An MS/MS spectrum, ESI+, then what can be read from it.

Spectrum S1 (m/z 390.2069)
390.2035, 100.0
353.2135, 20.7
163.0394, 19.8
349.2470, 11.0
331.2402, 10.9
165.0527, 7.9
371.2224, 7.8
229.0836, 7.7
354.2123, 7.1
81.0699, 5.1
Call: Ion C23H29NNaO3+, likely [M+Na]+ of C23H29NO3; structure open. Another ion of the same compound would help confirm this. tR 566 s.
Fragment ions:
  390.2035 = C23H29NNaO3+ precursor
  229.0836 = C12H14NaO3+
  165.0527 = C7H10NaO3+
  163.0394 = C9H7O3+
  81.0699 = C6H9+

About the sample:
Species: Stachybotrys
Instrument: Xevo G2 Q-Tof
Study design: Saprobic Stachybotrys fungi isolated from semi-arid regions of Brazil were cultured with different additives, likely to induce spirolactam/spirolactone metabolites. Each treatment has a matching blank (medium) sample.
Treatment: alanine
Data set: Stachybotrys at
